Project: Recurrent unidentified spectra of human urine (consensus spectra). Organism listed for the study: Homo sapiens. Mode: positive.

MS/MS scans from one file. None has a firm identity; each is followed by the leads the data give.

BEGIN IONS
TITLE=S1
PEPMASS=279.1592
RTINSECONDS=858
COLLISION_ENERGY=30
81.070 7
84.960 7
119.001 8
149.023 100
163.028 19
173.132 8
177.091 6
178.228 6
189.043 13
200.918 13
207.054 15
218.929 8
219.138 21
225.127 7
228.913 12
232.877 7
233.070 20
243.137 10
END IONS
Likely formula C16H22O4 ([M+H]+, ion C16H23O4+). (p = 0.71).
Chance of each structure for C16H22O4 [M+H]+: Dibutyl phthalate, CCCCOC(=O)c1ccccc1C(=O)OCCCC, p=24%; Octyl hydrogen phthalate, CCCCCCCCOC(=O)c1ccccc1C(=O)O, p=6%; Diisobutyl phthalate, CC(C)COC(=O)c1ccccc1C(=O)OCC(C)C, p=5%; something else, p=65%
Annotated peaks: 81.070 C6H9+; 149.023 C8H5O3+; 173.132 C13H17+; 177.091 C11H13O2+; 219.138 C14H19O2+ (C2H4O2 lost); 225.127 C16H17O+ (3 H2O lost)

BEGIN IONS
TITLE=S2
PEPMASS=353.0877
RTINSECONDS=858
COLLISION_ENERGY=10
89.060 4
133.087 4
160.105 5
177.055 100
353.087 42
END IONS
[M+H]+ of C16H16O9; a weak lead is 4-Methylumbelliferyl glucuronide, Cc1cc(=O)oc2cc(OC3OC(C(=O)O)C(O)C(O)C3O)ccc12 or something close to it. This scan alone may not settle the call. (p = 0.59).
Chance of each structure for C16H16O9 [M+H]+: 4-Methylumbelliferyl glucuronide, Cc1cc(=O)oc2cc(OC3OC(C(=O)O)C(O)C(O)C3O)ccc12, p=16%; Cc1cc(OC2OC(C(=O)O)C(O)C(O)C2O)cc2oc(=O)ccc12, p=8%; Cc1cc(=O)oc2cc(OC(=O)C3OC(O)C(O)C(O)C3O)ccc12, p=3%; something else, p=73%
Annotated peaks: 89.060 C4H9O2+; 177.055 C10H9O3+; 353.087 C16H17O9+ (precursor)

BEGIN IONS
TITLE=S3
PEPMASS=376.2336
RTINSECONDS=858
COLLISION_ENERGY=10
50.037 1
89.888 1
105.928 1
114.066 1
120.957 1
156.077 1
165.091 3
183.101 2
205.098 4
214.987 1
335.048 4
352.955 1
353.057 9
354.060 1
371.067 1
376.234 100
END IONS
Tentative composition C18H34NO7+. This scan alone may not settle the call.

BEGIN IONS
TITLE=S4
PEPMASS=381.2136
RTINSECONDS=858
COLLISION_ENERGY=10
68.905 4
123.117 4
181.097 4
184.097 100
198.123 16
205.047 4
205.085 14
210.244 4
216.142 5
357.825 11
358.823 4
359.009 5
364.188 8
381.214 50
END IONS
Formula candidates: C18H29N4O5+ 0.69. Top candidate: [M+H]+ of C18H28N4O5. Under C18H29N4O5+: main product ions: 364.188 C18H26N3O5+, 198.123 C9H16N3O2+, 184.097 C9H14NO3+, 181.097 C9H13N2O2+, 123.117 C9H15+. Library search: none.

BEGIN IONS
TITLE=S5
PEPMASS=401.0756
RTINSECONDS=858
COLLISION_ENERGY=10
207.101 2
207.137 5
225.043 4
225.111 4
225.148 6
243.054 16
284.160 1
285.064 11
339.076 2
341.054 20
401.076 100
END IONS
Precursor loses C2H4O2 to 341.054, C6H8O6 to 225.043. No confident formula. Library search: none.

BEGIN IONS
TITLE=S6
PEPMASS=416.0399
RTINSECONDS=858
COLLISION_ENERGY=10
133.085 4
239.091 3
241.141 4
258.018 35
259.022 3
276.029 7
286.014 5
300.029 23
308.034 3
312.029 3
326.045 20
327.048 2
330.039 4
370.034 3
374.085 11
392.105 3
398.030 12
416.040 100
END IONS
Precursor loses H2O to 398.030, C3H2O3 to 330.039. Formula candidates: C14H14N3O10S+ 0.86. Top candidate: [M+H]+ of C14H13N3O10S. Under C14H14N3O10S+: assigned ions: 398.030 C14H12N3O9S+, 370.034 C13H12N3O8S+, 330.039 C11H12N3O7S+, 326.045 C12H12N3O6S+, 312.029 C11H10N3O6S+, 308.034 C12H10N3O5S+, 300.029 C10H10N3O6S+, 286.014 C9H8N3O6S+, 276.029 C8H10N3O6S+, 258.018 C8H8N3O5S+. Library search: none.

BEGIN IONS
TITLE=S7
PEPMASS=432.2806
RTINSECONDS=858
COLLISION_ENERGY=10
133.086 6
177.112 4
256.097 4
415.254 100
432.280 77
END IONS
[M+NH4]+ of C18H38O10, probably Nonaethylene glycol, OCCOCCOCCOCCOCCOCCOCCOCCOCCO. This scan alone may not settle the call. (p = 0.71).
Chance of each structure for C18H38O10 [M+NH4]+: Nonaethylene glycol, OCCOCCOCCOCCOCCOCCOCCOCCOCCO, p=71%; something else, p=29%
Annotated peaks: 133.086 C6H13O3+ (piece *CCOCCOCCO); 177.112 C8H17O4+ (piece *CCOCCOCCOCCO); 415.254 C18H39O10+ (NH3 lost); 432.280 C18H42NO10+ (precursor)

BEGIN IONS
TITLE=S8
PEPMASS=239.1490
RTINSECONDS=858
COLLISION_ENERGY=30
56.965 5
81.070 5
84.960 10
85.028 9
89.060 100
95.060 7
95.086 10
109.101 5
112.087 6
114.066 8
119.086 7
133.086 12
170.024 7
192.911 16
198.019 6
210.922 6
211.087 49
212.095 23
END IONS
Tentative composition C10H23O6+. (p = 0.57).
Chance of each structure for C10H22O6 [M+H]+: pentaethylene glycol, OCCOCCOCCOCCOCCO, p=43%; something else, p=57%
Annotated peaks: 81.070 C6H9+; 85.028 C4H5O2+; 89.060 C4H9O2+; 95.086 C7H11+; 109.101 C8H13+; 119.086 C9H11+; 133.086 C6H13O3+

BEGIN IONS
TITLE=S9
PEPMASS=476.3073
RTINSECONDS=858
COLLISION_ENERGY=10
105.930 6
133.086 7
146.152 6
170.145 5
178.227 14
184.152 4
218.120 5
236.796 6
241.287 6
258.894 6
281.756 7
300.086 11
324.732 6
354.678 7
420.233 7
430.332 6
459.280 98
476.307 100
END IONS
[M+NH4]+ of C20H42O11, probably decaethylene glycol, OCCOCCOCCOCCOCCOCCOCCOCCOCCOCCO. Likely class: Organooxygen compounds. This scan alone may not settle the call. (p = 0.78).
Chance of each structure for C20H42O11 [M+NH4]+: decaethylene glycol, OCCOCCOCCOCCOCCOCCOCCOCCOCCOCCO, p=78%; something else, p=22%
Annotated peaks: 133.086 C6H13O3+ (piece *CCOCCOCCO); 459.280 C20H43O11+ (NH3 lost); 476.307 C20H46NO11+ (precursor)

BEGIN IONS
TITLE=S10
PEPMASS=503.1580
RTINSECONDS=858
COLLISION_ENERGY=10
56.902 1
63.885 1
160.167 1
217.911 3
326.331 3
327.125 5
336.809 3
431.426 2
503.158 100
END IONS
Tentative composition C25H28ClN2O7+. This scan alone may not settle the call.

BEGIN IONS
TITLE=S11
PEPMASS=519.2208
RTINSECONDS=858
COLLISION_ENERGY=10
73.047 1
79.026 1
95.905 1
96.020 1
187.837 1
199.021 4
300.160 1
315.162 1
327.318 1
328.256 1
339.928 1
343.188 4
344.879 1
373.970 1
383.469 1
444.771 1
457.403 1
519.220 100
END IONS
Tentative composition C25H36NaO10+.

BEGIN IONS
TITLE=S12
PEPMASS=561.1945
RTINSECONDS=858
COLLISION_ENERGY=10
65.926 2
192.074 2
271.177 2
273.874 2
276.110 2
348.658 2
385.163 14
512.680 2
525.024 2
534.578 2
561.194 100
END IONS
Tentative composition C26H34NaO12+.

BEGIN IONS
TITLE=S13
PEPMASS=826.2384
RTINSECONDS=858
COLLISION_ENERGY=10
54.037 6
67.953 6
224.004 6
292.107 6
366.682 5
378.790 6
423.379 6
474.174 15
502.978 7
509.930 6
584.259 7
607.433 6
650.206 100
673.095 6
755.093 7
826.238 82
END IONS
Likely formula C40H43NO16S ([M+H]+, ion C40H44NO16S+). (p = 0.74).
Chance of each structure for C40H43NO16S [M+H]+: O=C(c1ccc(OCCN2CCCCC2)cc1)c1c(-c2ccc(OC3OC(C(=O)O)C(O)C(O)C3O)cc2)sc2cc(OC3OC(C(=O)O)C(O)C(O)C3O)ccc12, p=14%; O=C(c1ccc(OCCN2CCCCC2)cc1)c1c(-c2ccc(O)cc2)sc2cc(OC3OC(C(=O)OC4OC(C(=O)O)C(O)C(O)C4O)C(O)C(O)C3O)ccc12 (in silico), p=4%; O=C(c1ccc(OCCN2CCCCC2)cc1)c1c(-c2ccc(OC3OC(C(=O)OC4OC(C(=O)O)C(O)C(O)C4O)C(O)C(O)C3O)cc2)sc2cc(O)ccc12 (in silico), p=4%; something else, p=78%
Annotated peaks: 224.004 C5H6NO9+; 474.174 C28H28NO4S+; 502.978 C17H11O16S+; 650.206 C34H36NO10S+; 826.238 C40H44NO16S+ (precursor)

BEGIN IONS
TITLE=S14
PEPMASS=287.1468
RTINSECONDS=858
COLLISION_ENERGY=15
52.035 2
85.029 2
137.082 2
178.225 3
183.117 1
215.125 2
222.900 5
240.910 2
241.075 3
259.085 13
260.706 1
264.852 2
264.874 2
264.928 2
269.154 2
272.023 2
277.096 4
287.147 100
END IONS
Tentative composition C12H24NaO6+. This scan alone may not settle the call.

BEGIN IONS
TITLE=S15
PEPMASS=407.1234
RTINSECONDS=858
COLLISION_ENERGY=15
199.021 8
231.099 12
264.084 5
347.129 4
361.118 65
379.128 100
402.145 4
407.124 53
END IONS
Precursor loses CO to 379.128, CH2O2 to 361.118. Formula candidates: C18H25NaO7P+ 0.56; C14H23N4O8S+ 0.12. Top candidate: [M+Na]+ of C18H25O7P. Under C18H25NaO7P+: main product ions: 379.128 C17H25NaO6P+, 361.118 C17H23NaO5P+. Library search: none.

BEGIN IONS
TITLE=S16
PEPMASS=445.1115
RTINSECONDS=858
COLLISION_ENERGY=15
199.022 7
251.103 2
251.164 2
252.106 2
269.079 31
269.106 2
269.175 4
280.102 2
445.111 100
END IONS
Likely formula C20H22O10 ([M+Na]+, ion C20H22NaO10+). This ion alone may not settle the call. (p = 0.78).
Annotated peaks: 199.022 C6H8NaO6+; 269.079 C14H14NaO4+; 445.111 C20H22NaO10+ (precursor)

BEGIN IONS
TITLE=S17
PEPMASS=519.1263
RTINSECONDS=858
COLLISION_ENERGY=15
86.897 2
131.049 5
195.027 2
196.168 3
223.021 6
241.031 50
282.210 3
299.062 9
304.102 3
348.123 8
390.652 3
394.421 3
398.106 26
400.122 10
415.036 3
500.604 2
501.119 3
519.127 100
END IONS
Fragments with one fitting formula: 131.049 C9H7O+. Formula candidates: C24H27N2O7S2+ 0.30. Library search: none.

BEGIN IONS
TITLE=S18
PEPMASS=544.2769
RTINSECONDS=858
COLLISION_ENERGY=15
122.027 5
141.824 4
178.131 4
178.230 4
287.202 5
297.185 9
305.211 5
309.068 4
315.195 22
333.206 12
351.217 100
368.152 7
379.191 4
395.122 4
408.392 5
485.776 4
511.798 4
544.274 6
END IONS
Formula candidates: C26H42NO11+ 0.17. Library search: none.

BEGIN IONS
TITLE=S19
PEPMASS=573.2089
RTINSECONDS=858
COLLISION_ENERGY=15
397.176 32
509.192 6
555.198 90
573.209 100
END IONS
[M+H]+ of C28H32N2O11; a weak lead is O=C(CN1C(=O)C(NC(CCc2ccccc2)C(=O)O)CCc2ccccc21)OC1OC(C(=O)O)C(O)C(O)C1O or something close to it. This scan alone may not settle the call. (p = 0.51).
Chance of each structure for C28H32N2O11 [M+H]+: O=C(CN1C(=O)C(NC(CCc2ccccc2)C(=O)O)CCc2ccccc21)OC1OC(C(=O)O)C(O)C(O)C1O, p=32%; O=C(O)CN1C(=O)C(NC(CCc2ccccc2)C(=O)OC2OC(C(=O)O)C(O)C(O)C2O)CCc2ccccc21 (in silico), p=3%; something else, p=65%
Annotated peaks: 397.176 C22H25N2O5+; 509.192 C27H29N2O8+ (CH2O2 + H2O lost); 555.198 C28H31N2O10+ (H2O lost); 573.209 C28H33N2O11+ (precursor)

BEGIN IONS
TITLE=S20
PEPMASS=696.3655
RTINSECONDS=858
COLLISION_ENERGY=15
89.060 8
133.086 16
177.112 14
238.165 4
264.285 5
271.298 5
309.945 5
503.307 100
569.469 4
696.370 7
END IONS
Fragments with one fitting formula: 133.086 C6H13O3+, 89.060 C4H9O2+. Often a marker: 133.086 (polyethylene glycol unit); isomers are possible. Formula candidates: C41H50N3O7+ 0.16. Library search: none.

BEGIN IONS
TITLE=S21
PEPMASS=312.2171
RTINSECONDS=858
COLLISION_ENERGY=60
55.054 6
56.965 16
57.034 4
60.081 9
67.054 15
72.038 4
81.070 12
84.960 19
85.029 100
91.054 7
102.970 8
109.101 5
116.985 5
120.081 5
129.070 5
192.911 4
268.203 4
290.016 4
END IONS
Ion formula C17H30NO4+; adduct and structure open. This scan alone may not settle the call. (p = 0.92).
Annotated peaks: 55.054 C4H7+; 57.034 C3H5O+; 60.081 C3H10N+; 67.054 C5H7+; 81.070 C6H9+; 85.029 C4H5O2+; 91.054 C7H7+; 109.101 C8H13+; 120.081 C8H10N+; 129.070 C10H9+

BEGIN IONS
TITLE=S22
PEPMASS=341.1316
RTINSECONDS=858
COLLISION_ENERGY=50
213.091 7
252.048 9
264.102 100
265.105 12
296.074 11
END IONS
Precursor loses C2H7N to 296.074. Formula candidates: C19H21N2O2S+ 0.31. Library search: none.

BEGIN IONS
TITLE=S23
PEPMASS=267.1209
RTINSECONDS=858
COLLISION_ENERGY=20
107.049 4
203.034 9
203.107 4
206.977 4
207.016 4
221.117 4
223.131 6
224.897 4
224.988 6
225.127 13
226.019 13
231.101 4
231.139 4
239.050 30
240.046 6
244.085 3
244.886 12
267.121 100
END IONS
Precursor loses 2 H2O to 231.101, CO2 to 223.131. Fragments with one fitting formula: 107.049 C7H7O+. No confident formula. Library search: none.

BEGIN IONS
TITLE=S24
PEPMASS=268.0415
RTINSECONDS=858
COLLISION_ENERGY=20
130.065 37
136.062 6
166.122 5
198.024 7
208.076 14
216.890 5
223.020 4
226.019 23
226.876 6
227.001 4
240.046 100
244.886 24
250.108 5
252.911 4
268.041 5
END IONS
Precursor loses CO to 240.046. Fragments with one fitting formula: 130.065 C9H8N+. Often a marker: 130.065 (indole methylene); isomers are possible. No confident formula. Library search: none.

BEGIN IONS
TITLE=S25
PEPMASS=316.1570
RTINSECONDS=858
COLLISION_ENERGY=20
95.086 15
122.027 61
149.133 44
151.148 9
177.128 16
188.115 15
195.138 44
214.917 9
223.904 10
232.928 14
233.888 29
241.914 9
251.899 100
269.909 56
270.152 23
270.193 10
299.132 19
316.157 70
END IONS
Precursor loses NH3 to 299.132, CH2O2 to 270.152. Fragments with one fitting formula: 151.148 C11H19+, 149.133 C11H17+, 95.086 C7H11+. No confident formula. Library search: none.
